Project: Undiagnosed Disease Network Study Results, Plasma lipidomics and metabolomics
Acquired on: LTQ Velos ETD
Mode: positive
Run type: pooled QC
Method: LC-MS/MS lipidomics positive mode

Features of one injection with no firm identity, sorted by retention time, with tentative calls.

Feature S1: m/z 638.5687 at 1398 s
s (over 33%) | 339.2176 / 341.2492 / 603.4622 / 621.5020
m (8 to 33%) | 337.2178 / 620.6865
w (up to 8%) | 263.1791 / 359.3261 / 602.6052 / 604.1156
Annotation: Ion formula probably C39H76NO5+. This scan alone may not settle the call.

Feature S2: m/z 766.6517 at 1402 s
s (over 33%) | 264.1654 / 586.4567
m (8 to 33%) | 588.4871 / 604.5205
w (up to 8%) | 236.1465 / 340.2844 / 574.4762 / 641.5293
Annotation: Composition C46H88NO7+; not identified further. This scan alone may not settle the call. Much of the strong signal is not assigned to this ion.

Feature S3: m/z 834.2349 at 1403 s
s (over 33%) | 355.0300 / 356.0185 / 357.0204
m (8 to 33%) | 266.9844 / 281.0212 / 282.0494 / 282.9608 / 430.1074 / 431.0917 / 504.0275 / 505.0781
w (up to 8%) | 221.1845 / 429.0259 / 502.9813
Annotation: Likely siloxane background ion. This scan alone may not settle the call.

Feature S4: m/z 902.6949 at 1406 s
s (over 33%) | 184.1101 [C6H19NO3P+] / 842.5933
m (8 to 33%) | 843.5668
w (up to 8%) | 554.3734 / 592.5458 [C41H70NO+] / 719.6618 / 841.6731 / 884.6237
Annotation: Likely the lipid PC O-46:7 (C54H96NO7P, [M+H]+). This scan alone may not settle the call.

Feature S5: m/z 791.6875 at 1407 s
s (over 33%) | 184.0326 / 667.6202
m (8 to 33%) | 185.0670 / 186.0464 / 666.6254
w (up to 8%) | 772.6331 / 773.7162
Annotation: Ion formula probably C45H94N2O6P+. What was isolated is the M+2 isotope of that ion.

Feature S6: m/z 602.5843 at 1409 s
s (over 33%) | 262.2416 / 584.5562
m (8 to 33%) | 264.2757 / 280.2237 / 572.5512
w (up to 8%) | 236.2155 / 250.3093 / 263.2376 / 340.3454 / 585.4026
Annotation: Composition C40H76NO2+; not identified further. This scan alone may not settle the call.

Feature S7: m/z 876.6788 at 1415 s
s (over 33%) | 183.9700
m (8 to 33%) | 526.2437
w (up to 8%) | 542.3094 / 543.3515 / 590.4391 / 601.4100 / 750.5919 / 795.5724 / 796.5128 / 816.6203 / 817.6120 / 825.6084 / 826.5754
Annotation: Ion formula probably C52H95NO7P+. This scan alone may not settle the call. Much of the strong signal is not assigned to this ion.

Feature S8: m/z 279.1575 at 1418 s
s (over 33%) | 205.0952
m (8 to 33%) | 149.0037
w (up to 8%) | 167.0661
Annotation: Ion formula probably C16H23O4+. Much of the strong signal is not assigned to this ion.

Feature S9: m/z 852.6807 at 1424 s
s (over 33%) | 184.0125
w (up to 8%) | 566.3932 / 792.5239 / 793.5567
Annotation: Ion formula probably C50H95NO7P+. This scan alone may not settle the call.

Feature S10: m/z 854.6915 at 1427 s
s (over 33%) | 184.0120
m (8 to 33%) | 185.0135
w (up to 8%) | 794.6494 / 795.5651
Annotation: Ion formula probably C50H97NO7P+. This scan alone may not settle the call.

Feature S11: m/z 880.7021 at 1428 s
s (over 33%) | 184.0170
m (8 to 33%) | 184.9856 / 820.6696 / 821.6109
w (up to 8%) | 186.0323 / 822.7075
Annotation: Ion formula probably C52H97NO7P+. What was isolated is the M+2 isotope of that ion.

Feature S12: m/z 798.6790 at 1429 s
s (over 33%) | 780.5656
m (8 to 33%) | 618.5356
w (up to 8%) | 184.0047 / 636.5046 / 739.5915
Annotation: Composition C47H92NO8+; not identified further. This scan alone may not settle the call. Much of the strong signal is not assigned to this ion.

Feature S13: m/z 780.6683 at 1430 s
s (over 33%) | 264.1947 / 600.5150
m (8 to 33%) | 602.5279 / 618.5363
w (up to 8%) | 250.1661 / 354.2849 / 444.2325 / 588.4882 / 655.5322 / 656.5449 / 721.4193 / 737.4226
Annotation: Composition C47H90NO7+; not identified further. This scan alone may not settle the call.

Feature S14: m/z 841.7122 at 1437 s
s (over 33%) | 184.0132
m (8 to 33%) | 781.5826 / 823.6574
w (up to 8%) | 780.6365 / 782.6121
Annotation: Likely the lipid SM 44:2;O2 (C49H97N2O6P, [M+H]+). This scan alone may not settle the call.

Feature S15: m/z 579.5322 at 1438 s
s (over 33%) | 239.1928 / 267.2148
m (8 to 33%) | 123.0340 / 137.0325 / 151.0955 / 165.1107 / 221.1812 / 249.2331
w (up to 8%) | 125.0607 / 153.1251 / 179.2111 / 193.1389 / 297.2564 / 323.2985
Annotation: Composition C37H71O4+; not identified further. This scan alone may not settle the call.

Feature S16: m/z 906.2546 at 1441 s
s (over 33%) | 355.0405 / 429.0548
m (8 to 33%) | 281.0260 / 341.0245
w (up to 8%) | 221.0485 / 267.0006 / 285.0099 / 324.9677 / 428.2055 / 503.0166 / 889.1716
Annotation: Likely siloxane background ion. This scan alone may not settle the call.

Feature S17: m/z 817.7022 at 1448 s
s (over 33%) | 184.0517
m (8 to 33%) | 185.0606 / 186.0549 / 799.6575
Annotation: A weak lead: SM 42:1;O2, C47H95N2O6P, [M+H]+. What was isolated is the M+2 isotope of that ion.

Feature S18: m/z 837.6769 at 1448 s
s (over 33%) | 654.6144 / 778.6070 [C44H86NNaO6P+ (loss of C3H9N)]
m (8 to 33%) | 146.9814 [C2H5NaO4P+]
w (up to 8%) | 614.6226 / 632.6331 / 837.6796 [C47H95N2NaO6P+ (precursor)]
Annotation: Likely the lipid SM 42:1;O2 (C47H95N2O6P, [M+Na]+).

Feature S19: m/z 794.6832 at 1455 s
s (over 33%) | 264.2213 / 614.5472
m (8 to 33%) | 616.5462 / 632.5427 [C36H74NO7+]
w (up to 8%) | 368.3304 / 602.5377
Annotation: C48H92NO7+; most likely C48H93NO8 as [M+H-H2O]+. No structure assigned. This scan alone may not settle the call.

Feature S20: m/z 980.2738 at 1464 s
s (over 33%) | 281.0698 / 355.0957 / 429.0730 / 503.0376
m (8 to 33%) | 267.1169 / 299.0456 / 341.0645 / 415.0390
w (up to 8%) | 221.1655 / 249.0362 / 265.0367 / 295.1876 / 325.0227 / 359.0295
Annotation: Likely siloxane background ion. This scan alone may not settle the call.

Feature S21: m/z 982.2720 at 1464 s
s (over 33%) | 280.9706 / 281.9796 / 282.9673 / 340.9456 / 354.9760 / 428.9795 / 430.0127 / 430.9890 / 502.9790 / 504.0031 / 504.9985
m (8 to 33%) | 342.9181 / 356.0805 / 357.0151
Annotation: Likely siloxane background ion. This scan alone may not settle the call.

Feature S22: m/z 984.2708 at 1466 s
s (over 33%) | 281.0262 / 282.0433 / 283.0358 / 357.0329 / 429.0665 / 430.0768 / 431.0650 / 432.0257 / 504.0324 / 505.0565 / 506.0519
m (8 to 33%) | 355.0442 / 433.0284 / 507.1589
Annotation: Likely siloxane background ion. This scan alone may not settle the call.

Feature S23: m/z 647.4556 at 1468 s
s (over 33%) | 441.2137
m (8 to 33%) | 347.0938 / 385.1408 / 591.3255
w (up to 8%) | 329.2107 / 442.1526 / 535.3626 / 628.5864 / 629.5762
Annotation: Composition C42H64O3P+; not identified further. This scan alone may not settle the call.

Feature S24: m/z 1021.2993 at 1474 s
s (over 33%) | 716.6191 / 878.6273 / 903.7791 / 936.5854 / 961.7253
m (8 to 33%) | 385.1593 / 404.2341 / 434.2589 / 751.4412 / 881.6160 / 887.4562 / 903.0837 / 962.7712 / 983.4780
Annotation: Ion formula probably C47H54N2NaO22+. This ion alone may not settle the call. Much of the strong signal is not assigned to this ion.

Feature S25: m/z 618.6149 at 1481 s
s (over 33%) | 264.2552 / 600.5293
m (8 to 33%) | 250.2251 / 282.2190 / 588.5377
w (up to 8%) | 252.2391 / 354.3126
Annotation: Composition C41H80NO2+; not identified further. This scan alone may not settle the call. Much of the strong signal is not assigned to this ion.

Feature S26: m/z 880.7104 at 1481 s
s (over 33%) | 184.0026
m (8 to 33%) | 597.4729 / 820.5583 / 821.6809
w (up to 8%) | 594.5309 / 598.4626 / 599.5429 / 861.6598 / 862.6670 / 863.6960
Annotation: Likely the lipid PC O-44:4 (C52H98NO7P, [M+H]+). This scan alone may not settle the call.

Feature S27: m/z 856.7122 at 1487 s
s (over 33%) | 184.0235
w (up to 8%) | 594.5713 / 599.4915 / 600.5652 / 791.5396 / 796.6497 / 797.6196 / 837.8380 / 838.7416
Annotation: Ion formula probably C50H99NO7P+. This scan alone may not settle the call.

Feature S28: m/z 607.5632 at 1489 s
s (over 33%) | 95.0850 [C7H11+] / 607.5649 [C39H75O4+ (precursor)]
m (8 to 33%) | 97.1007 [C7H13+] / 109.1008 [C8H13+] / 111.1164 [C8H15+] / 123.1165 [C9H15+] / 137.1322 [C10H17+] / 267.2677 [C18H35O+]
w (up to 8%) | 125.1321 [C9H17+] / 151.1478 [C11H19+] / 165.1630 [C12H21+] / 179.1789 / 193.1948 / 249.2570 [C18H33+]
Annotation: Composition C39H75O4+; not identified further. Likely class: Glycerolipids.

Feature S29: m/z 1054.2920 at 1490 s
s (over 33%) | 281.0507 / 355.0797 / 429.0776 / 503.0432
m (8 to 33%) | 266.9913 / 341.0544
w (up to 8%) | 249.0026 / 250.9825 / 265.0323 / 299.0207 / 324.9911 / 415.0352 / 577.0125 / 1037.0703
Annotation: Likely siloxane background ion. This scan alone may not settle the call.
